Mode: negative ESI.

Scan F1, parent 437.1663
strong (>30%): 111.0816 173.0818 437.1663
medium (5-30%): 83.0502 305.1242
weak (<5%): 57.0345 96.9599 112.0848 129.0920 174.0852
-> Likely formula C18H30O12 ([M-H]-, ion C18H29O12-). Energy setting: 27.5.
Assigned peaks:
  83.0502 C5H7O-
  111.0816 C7H11O-
  173.0818 C8H13O4-
  305.1242 C13H21O8-
  437.1663 C18H29O12- precursor

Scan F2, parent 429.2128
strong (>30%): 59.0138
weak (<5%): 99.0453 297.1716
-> Tentative composition C21H33O9-. Energy setting: 27.5.
Assigned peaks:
  59.0138 C2H3O2-

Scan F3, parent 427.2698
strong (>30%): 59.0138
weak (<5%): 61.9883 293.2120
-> Tentative composition C23H39O7-. Energy setting: 27.5.
Assigned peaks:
  59.0138 C2H3O2-

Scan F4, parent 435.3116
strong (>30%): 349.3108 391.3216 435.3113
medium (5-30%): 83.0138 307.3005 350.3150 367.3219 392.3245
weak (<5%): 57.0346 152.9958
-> Likely formula C26H44O5 ([M-H]-, ion C26H43O5-). Energy setting: 27.5.

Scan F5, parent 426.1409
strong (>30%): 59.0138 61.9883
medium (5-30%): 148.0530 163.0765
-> Tentative composition C19H24NO10-. Energy setting: 27.5.
Assigned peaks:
  59.0138 C2H3O2-
  163.0765 C10H11O2-

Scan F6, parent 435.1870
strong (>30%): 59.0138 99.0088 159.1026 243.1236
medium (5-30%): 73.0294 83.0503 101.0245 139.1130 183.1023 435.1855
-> Likely formula C19H32O11 ([M-H]-, ion C19H31O11-). Energy setting: 27.5.
Assigned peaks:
  59.0138 C2H3O2-
  73.0294 C3H5O2-
  83.0503 C5H7O-
  99.0088 C4H3O3-
  101.0245 C4H5O3-
  139.1130 C9H15O-
  159.1026 C8H15O3-
  183.1023 C10H15O3-
  243.1236 C12H19O5-
  435.1855 C19H31O11- precursor

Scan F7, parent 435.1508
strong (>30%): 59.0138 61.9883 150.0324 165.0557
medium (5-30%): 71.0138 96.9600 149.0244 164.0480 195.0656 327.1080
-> Tentative composition C18H27O12-. Energy setting: 27.5.
Assigned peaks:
  59.0138 C2H3O2-
  71.0138 C3H3O2-
  149.0244 C8H5O3-
  150.0324 C8H6O3-•
  164.0480 C9H8O3-•
  165.0557 C9H9O3-

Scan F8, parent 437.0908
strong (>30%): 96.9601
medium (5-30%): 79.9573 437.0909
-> Likely formula C20H22O9S ([M-H]-, ion C20H21O9S-). Energy setting: 27.5.
Candidates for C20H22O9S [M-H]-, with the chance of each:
  COc1cc(C2Oc3c(OC)cc(C=CCO)cc3C2COS(=O)(=O)O)ccc1O (in silico) (11%)
  COc1cc2ccc1Oc1cc(ccc1O)C(O)CC(=O)CCCC2OS(=O)(=O)O (3%)
  COc1cc(C2Oc3c(OC)cc(C4(O)CC4)cc3C2COS(=O)(=O)O)ccc1O (in silico) (3%)
  none of these (83%)
Assigned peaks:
  96.9601 HO4S-
  437.0909 C20H21O9S- precursor

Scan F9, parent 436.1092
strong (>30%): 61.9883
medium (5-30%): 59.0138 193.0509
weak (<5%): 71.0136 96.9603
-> Low-mass fragments fit 59.0138 C2H3O2-. Energy setting: 27.5.

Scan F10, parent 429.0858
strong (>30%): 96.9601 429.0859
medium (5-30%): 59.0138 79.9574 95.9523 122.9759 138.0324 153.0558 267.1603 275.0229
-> Tentative composition C18H21O10S-. Energy setting: 27.5.
Assigned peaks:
  59.0138 C2H3O2-
  96.9601 HO4S-
  122.9759 C2H3O4S-
  153.0558 C8H9O3-
  275.0229 C10H11O7S-
  429.0859 C18H21O10S- precursor

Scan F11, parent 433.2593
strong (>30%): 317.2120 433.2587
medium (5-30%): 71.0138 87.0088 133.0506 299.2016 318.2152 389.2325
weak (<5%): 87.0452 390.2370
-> Ion formula C25H37O6-; adduct and structure open. Energy setting: 27.5.

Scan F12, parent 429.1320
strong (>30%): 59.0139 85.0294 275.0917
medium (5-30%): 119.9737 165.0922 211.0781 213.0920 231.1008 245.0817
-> Low-mass fragments fit 85.0294 C4H5O2-, 59.0139 C2H3O2-. Energy setting: 27.5.

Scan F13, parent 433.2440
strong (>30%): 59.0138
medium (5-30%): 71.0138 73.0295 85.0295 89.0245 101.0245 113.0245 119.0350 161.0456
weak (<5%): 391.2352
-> Likely formula C21H38O9 ([M-H]-, ion C21H37O9-). Energy setting: 27.5.
Assigned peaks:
  59.0138 C2H3O2-
  71.0138 C3H3O2-
  73.0295 C3H5O2-
  85.0295 C4H5O2-
  89.0245 C3H5O3-
  101.0245 C4H5O3-
  113.0245 C5H5O3-
  119.0350 C4H7O4-
  161.0456 C6H9O5-
  391.2352 C19H35O8- (C2H2O lost)

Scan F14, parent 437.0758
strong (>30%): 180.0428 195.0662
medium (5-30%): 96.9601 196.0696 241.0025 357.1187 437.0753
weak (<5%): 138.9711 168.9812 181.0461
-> Likely formula C16H22O12S ([M-H]-, ion C16H21O12S-). Class: Organooxygen compounds. Energy setting: 27.5.
Assigned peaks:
  96.9601 HO4S-
  168.9812 C3H5O6S-
  180.0428 C9H8O4-•
  195.0662 C10H11O4-
  241.0025 C6H9O8S-
  437.0753 C16H21O12S- precursor

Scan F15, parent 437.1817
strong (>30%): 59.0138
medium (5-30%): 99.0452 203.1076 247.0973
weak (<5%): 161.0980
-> Tentative composition C22H29O9-. Energy setting: 27.5.
Assigned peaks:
  59.0138 C2H3O2-
  99.0452 C5H7O2-
  203.1076 C13H15O2-

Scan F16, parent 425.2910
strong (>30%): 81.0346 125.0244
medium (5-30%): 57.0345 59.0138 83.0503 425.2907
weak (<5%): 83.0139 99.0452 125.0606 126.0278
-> Likely formula C24H42O6 ([M-H]-, ion C24H41O6-). Energy setting: 27.5.
Assigned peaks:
  57.0345 C3H5O-
  59.0138 C2H3O2-
  81.0346 C5H5O-
  83.0139 C4H3O2-
  83.0503 C5H7O-
  99.0452 C5H7O2-
  125.0244 C6H5O3-
  425.2907 C24H41O6- precursor

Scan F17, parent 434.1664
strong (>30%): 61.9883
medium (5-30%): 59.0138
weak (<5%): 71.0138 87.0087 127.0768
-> Tentative formulas, best first: C18H28NO11- (score 0.85, explains 86%). If C18H28NO11-: peaks explained: 127.0768 C7H11O2-, 59.0138 C2H3O2-. Energy setting: 27.5.

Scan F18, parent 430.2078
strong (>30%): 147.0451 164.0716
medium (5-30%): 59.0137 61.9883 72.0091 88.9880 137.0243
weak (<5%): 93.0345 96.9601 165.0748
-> Low-mass fragments fit 72.0091 C2H2NO2-, 59.0137 C2H3O2-. Energy setting: 27.5.

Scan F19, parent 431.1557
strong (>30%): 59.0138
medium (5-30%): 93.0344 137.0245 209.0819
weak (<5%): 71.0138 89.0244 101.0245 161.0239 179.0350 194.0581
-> [M+CH3COO]- of C17H24O9; probably Syringin, COc1cc(C=CCO)cc(OC)c1OC1OC(CO)C(O)C(O)C1O or a near isomer. Class: Organooxygen compounds. Energy setting: 27.5.
Candidates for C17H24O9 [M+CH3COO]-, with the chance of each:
  Syringin, COc1cc(C=CCO)cc(OC)c1OC1OC(CO)C(O)C(O)C1O (70%)
  COc1ccc(C=CCO)c(OC)c1OC1OC(CO)C(O)C(O)C1O (5%)
  COc1cc(C=CCO)c(OC)c(OC2OC(CO)C(O)C(O)C2O)c1 (4%)
  none of these (21%)
Assigned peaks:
  59.0138 C2H3O2-
  93.0344 C6H5O-
  137.0245 C7H5O3-
  209.0819 C11H13O4-

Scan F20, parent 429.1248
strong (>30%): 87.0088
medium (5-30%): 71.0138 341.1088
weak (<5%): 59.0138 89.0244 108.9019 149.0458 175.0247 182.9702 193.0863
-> Likely formula C15H26O14 ([M-H]-, ion C15H25O14-). Energy setting: 27.5.
Assigned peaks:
  59.0138 C2H3O2-
  71.0138 C3H3O2-
  87.0088 C3H3O3-
  89.0244 C3H5O3-

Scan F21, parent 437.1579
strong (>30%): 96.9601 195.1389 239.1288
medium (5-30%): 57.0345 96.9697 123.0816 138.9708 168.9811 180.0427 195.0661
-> Low-mass fragments fit 123.0816 C8H11O-, 57.0345 C3H5O-. Energy setting: 27.5.

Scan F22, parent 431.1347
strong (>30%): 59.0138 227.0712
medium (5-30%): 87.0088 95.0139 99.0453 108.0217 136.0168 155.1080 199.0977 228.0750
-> Tentative composition C22H23O9-. Energy setting: 27.5.
Assigned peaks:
  59.0138 C2H3O2-
  87.0088 C3H3O3-
  95.0139 C5H3O2-
  99.0453 C5H7O2-
  108.0217 C6H4O2-•
  136.0168 C7H4O3-•
  155.1080 C9H15O2-
  199.0977 C10H15O4-
  227.0712 C14H11O3-

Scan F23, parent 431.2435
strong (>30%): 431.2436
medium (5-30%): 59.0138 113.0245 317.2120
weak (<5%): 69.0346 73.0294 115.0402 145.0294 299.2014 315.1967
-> Tentative composition C25H35O6-. Energy setting: 27.5.
Assigned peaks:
  59.0138 C2H3O2-
  69.0346 C4H5O-
  73.0294 C3H5O2-
  113.0245 C5H5O3-
  115.0402 C5H7O3-
  145.0294 C9H5O2-
  315.1967 C20H27O3-
  431.2436 C25H35O6- precursor

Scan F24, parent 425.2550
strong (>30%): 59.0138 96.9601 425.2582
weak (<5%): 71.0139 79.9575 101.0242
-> Tentative composition C23H37O7-. Energy setting: 27.5.

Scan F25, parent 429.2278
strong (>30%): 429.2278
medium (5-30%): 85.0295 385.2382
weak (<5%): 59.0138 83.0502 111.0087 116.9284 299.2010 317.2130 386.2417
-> Tentative composition C25H33O6-. Energy setting: 27.5.

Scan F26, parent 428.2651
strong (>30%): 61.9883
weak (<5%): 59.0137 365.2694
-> Tentative composition C22H38NO7-. Energy setting: 27.5.

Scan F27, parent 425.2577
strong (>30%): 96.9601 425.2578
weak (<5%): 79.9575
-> Tentatively 2-[2-(2-tetradecoxyethoxy)ethoxy]ethyl hydrogen sulfate, CCCCCCCCCCCCCCOCCOCCOCCOS(=O)(=O)O or a related isomer (C20H42O7S, [M-H]-). Class: Organic sulfuric acids and derivatives. Energy setting: 27.5.
Candidates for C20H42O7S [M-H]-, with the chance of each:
  2-[2-(2-tetradecoxyethoxy)ethoxy]ethyl hydrogen sulfate, CCCCCCCCCCCCCCOCCOCCOCCOS(=O)(=O)O (51%)
  none of these (49%)
Assigned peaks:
  96.9601 HO4S-
  425.2578 C20H41O7S- precursor

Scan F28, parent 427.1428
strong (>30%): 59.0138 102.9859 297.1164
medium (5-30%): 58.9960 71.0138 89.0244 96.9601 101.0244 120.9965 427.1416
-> Low-mass fragments fit 101.0244 C4H5O3-, 89.0244 C3H5O3-, 71.0138 C3H3O2-, 59.0138 C2H3O2-. Often a marker: 89.0244 (lactate); isomers are possible. Energy setting: 27.5.

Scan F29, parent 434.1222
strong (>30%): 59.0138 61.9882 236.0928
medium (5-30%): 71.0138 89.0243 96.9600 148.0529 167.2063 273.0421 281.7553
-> Low-mass fragments fit 89.0243 C3H5O3-, 71.0138 C3H3O2-, 59.0138 C2H3O2-. Often a marker: 89.0243 (lactate); isomers are possible. Energy setting: 27.5.

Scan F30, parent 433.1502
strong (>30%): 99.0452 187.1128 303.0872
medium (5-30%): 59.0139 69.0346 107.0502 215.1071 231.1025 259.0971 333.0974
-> Likely formula C22H26O9 ([M-H]-, ion C22H25O9-). Energy setting: 27.5.
Assigned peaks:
  59.0139 C2H3O2-
  69.0346 C4H5O-
  99.0452 C5H7O2-
  107.0502 C7H7O-
  187.1128 C13H15O-
  231.1025 C14H15O3-

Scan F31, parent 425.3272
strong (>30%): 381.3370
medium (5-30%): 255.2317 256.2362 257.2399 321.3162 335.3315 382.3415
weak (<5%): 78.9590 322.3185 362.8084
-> Tentative composition C25H45O5-. Energy setting: 27.5.

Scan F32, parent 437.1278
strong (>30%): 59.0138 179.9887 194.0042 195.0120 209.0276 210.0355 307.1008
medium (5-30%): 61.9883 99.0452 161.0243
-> Low-mass fragments fit 99.0452 C5H7O2-, 59.0138 C2H3O2-. Energy setting: 27.5.

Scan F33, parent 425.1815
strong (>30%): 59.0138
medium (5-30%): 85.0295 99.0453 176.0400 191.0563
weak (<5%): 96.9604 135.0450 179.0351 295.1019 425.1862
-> Tentative composition C21H29O9-. Energy setting: 27.5.
Assigned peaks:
  59.0138 C2H3O2-
  85.0295 C4H5O2-
  99.0453 C5H7O2-
  179.0351 C9H7O4-
  191.0563 C7H11O6-
  425.1862 C21H29O9- precursor

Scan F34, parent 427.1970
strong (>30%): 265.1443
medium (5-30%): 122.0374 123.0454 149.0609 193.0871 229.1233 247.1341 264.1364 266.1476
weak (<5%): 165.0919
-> Tentative composition C21H31O9-. Energy setting: 27.5.

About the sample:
Study organism: Helianthus annuus
Acquired on: Q Exactive
Dataset: Reference metabolome of Helianthus annuus, several tissues, redundant spectra removed
